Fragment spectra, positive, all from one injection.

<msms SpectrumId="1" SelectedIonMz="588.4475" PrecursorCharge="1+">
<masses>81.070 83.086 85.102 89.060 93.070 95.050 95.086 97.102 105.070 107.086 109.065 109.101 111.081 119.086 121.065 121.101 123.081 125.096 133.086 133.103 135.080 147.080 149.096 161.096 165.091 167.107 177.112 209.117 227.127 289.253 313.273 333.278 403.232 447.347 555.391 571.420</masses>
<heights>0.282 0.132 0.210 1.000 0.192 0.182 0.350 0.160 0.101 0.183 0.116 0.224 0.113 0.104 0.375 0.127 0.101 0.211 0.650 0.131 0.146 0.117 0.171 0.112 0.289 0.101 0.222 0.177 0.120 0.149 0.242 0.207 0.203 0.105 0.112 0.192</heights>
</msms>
Ion formula probably C32H62NO8+. Estimated probability 0.68. Retention time: 346 s.
Ranked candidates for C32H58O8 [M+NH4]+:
  0.40 CCCCCCCCCCCCc1ccc(OCCOCCOCCOCCOCCOCCOCCO)cc1
  0.60 none of these
Assigned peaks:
  m/z 81.070 C6H9+
  m/z 83.086 C6H11+
  m/z 85.102 C6H13+
  m/z 93.070 C7H9+
  m/z 95.050 C6H7O+
  m/z 95.086 C7H11+
  m/z 97.102 C7H13+
  m/z 105.070 C8H9+
  m/z 107.086 C8H11+
  m/z 109.065 C7H9O+
  m/z 109.101 C8H13+
  m/z 111.081 C7H11O+
  m/z 119.086 C9H11+
  m/z 121.065 C8H9O+
  m/z 147.080 C10H11O+
  m/z 161.096 C11H13O+
  m/z 165.091 C10H13O2+
  m/z 167.107 C10H15O2+
  m/z 209.117 C12H17O3+
  m/z 227.127 C12H19O4+
  m/z 289.253 C20H33O+
  m/z 313.273 C19H37O3+
  m/z 403.232 C20H35O8+
  m/z 571.420 C32H59O8+ loss of NH3

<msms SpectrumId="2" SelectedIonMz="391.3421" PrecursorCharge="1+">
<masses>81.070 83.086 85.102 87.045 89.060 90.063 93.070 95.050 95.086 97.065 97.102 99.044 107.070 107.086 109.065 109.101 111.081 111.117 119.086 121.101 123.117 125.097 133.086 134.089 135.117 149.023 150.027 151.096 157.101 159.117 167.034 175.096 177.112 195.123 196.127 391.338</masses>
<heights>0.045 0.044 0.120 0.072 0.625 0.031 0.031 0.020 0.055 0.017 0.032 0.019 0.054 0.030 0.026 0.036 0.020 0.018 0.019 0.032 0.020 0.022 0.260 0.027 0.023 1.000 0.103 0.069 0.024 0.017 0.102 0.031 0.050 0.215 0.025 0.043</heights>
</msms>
Ion formula C22H47O5+; adduct and structure open. Likely class: Organooxygen compounds. Estimated probability 1.00. Retention time: 346 s.
Assigned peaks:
  m/z 81.070 C6H9+
  m/z 83.086 C6H11+
  m/z 85.102 C6H13+
  m/z 87.045 C4H7O2+
  m/z 95.086 C7H11+
  m/z 107.070 C4H11O3+
  m/z 151.096 C6H15O4+
  m/z 195.123 C8H19O5+
  m/z 391.338 precursor

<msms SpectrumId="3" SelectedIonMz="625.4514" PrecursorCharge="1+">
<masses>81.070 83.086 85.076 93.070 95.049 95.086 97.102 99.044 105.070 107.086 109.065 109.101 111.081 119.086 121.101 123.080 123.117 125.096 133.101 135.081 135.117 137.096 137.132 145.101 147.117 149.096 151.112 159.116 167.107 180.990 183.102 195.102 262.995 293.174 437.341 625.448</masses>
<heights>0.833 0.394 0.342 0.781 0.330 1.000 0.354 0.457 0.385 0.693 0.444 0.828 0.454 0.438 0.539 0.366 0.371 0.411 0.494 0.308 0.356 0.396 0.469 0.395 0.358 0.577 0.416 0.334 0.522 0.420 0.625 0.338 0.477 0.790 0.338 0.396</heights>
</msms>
Fragments with one fitting formula: 159.116 C12H15+, 147.117 C11H15+, 145.101 C11H13+, 137.132 C10H17+, 137.096 C9H13O+, 135.117 C10H15+, 123.117 C9H15+, 119.086 C9H11+, 111.081 C7H11O+, 109.101 C8H13+, 109.065 C7H9O+, 107.086 C8H11+, 105.070 C8H9+, 99.044 C5H7O2+, 97.102 C7H13+, 95.086 C7H11+, 95.049 C6H7O+, 93.070 C7H9+, 85.076 C4H9N2+, 83.086 C6H11+, 81.070 C6H9+. Ranked ion formulas (unconfirmed): C33H61N4O7+ 0.12. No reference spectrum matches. Retention time: 346 s.

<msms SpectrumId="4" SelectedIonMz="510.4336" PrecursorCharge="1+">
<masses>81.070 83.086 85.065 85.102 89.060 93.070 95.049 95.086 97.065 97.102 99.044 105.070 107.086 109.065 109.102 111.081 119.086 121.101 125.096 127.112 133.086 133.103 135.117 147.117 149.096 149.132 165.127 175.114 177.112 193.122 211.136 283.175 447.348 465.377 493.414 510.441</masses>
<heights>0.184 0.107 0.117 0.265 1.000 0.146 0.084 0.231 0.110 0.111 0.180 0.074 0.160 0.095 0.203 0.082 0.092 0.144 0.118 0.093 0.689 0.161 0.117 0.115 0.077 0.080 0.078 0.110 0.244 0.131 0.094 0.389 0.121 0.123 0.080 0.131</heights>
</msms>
C27H60NO7+; most likely C27H56O7 as [M+NH4]+. No structure assigned. A better scan would help confirm this. Estimated probability 0.80. Retention time: 347 s.
Ranked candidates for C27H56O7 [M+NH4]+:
  0.36 CCCCCCCCCCCCCCCOCCOCCOCCOCCOCCOCCO
  0.64 none of these
Assigned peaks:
  m/z 81.070 C6H9+
  m/z 83.086 C6H11+
  m/z 85.065 C5H9O+
  m/z 85.102 C6H13+
  m/z 93.070 C7H9+
  m/z 95.049 C6H7O+
  m/z 95.086 C7H11+
  m/z 97.065 C6H9O+
  m/z 97.102 C7H13+
  m/z 99.044 C5H7O2+
  m/z 105.070 C8H9+
  m/z 107.086 C8H11+
  m/z 109.065 C7H9O+
  m/z 109.102 C8H13+
  m/z 111.081 C7H11O+
  m/z 119.086 C9H11+
  m/z 127.112 C8H15O+
  m/z 135.117 C10H15+
  m/z 147.117 C11H15+
  m/z 149.132 C11H17+
  m/z 165.127 C11H17O+
  m/z 193.122 C12H17O2+
  m/z 283.175 C12H27O7+
  m/z 465.377 C25H53O7+ loss of C2H7N
  m/z 510.441 precursor

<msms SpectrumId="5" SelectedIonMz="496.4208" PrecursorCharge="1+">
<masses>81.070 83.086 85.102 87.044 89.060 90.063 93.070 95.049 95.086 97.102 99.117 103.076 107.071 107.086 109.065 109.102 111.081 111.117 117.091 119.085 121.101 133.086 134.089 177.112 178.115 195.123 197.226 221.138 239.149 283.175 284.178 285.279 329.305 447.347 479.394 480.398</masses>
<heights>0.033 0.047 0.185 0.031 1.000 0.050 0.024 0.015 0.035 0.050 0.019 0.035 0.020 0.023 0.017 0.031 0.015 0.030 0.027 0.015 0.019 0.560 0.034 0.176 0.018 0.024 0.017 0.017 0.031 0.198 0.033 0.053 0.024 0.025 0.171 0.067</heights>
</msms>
Tentatively 3,6,9,12,15,18-Hexaoxadotriacontan-1-ol, CCCCCCCCCCCCCCOCCOCCOCCOCCOCCOCCO or a related isomer (C26H54O7, [M+NH4]+). Likely class: Organooxygen compounds. Estimated probability 0.58. Retention time: 348 s.
Ranked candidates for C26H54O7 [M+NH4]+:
  0.58 3,6,9,12,15,18-Hexaoxadotriacontan-1-ol, CCCCCCCCCCCCCCOCCOCCOCCOCCOCCOCCO
  0.42 none of these
Assigned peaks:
  m/z 83.086 C6H11+
  m/z 85.102 C6H13+
  m/z 97.102 C7H13+
  m/z 283.175 C12H27O7+
  m/z 479.394 C26H55O7+ loss of NH3

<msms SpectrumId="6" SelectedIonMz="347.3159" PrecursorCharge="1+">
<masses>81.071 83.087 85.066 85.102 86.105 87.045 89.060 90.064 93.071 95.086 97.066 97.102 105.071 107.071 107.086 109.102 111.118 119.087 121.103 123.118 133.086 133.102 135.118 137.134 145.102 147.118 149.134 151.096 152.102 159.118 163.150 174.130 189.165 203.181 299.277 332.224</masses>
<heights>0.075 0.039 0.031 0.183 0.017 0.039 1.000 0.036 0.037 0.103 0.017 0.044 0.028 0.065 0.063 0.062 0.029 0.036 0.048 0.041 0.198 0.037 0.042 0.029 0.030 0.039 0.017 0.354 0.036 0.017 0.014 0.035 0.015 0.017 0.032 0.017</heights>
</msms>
Tentatively 2-[2-(2-tetradecoxyethoxy)ethoxy]ethanol, CCCCCCCCCCCCCCOCCOCCOCCO or a related isomer (C20H42O4, [M+H]+). Estimated probability 0.70. Retention time: 349 s.
Ranked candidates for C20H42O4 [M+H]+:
  0.70 2-[2-(2-tetradecoxyethoxy)ethoxy]ethanol, CCCCCCCCCCCCCCOCCOCCOCCO
  0.30 none of these
Assigned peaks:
  m/z 81.071 C6H9+
  m/z 85.102 C6H13+
  m/z 95.086 C7H11+
  m/z 107.071 C4H11O3+
  m/z 107.086 C8H11+
  m/z 109.102 C8H13+
  m/z 151.096 C6H15O4+

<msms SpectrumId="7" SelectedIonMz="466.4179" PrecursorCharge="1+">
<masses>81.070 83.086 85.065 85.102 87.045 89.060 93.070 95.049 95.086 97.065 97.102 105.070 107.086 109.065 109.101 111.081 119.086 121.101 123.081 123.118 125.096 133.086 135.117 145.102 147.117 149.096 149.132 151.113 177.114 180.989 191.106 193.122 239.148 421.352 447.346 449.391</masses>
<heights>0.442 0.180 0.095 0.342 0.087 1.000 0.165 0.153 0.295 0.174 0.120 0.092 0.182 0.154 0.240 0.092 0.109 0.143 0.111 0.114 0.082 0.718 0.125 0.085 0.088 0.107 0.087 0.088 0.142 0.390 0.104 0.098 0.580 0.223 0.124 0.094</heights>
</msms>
Fragments with one fitting formula: 149.132 C11H17+, 147.117 C11H15+, 135.117 C10H15+, 119.086 C9H11+, 111.081 C7H11O+, 109.101 C8H13+, 109.065 C7H9O+, 107.086 C8H11+, 105.070 C8H9+, 97.102 C7H13+, 97.065 C6H9O+, 95.086 C7H11+, 95.049 C6H7O+, 93.070 C7H9+, 89.060 C4H9O2+, 87.045 C4H7O2+, 85.102 C6H13+, 85.065 C5H9O+, 83.086 C6H11+, 81.070 C6H9+. Formula: undetermined. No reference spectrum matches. Retention time: 349 s.

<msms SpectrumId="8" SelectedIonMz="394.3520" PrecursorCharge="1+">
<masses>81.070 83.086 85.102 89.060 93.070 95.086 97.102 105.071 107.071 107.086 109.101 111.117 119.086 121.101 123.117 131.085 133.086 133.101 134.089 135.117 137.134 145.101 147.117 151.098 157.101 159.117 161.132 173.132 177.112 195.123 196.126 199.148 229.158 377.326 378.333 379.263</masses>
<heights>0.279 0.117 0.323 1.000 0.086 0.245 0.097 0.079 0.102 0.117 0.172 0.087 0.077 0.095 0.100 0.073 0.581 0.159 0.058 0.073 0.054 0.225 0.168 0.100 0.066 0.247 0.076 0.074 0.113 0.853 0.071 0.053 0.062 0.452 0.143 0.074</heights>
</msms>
Ion formula probably C21H48NO5+. Estimated probability 0.60. Retention time: 349 s.
Ranked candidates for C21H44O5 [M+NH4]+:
  0.28 2-[2-[2-(2-tridecoxyethoxy)ethoxy]ethoxy]ethanol, CCCCCCCCCCCCCOCCOCCOCCOCCO
  0.72 none of these
Assigned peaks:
  m/z 81.070 C6H9+
  m/z 83.086 C6H11+
  m/z 85.102 C6H13+
  m/z 93.070 C7H9+
  m/z 95.086 C7H11+
  m/z 97.102 C7H13+
  m/z 107.071 C4H11O3+
  m/z 107.086 C8H11+
  m/z 109.101 C8H13+
  m/z 111.117 C8H15+
  m/z 119.086 C9H11+
  m/z 123.117 C9H15+
  m/z 131.085 C10H11+
  m/z 135.117 C10H15+
  m/z 145.101 C11H13+
  m/z 147.117 C11H15+
  m/z 159.117 C12H15+
  m/z 161.132 C12H17+
  m/z 173.132 C13H17+
  m/z 195.123 C8H19O5+
  m/z 377.326 C21H45O5+ loss of NH3

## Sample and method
Listed for the study as a whole: Homo sapiens, environmental samples
Instrument: Orbitrap (Q-Exactive)
Preparation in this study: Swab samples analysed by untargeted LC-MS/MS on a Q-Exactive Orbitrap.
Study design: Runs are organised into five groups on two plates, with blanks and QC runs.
Material: swab
Repository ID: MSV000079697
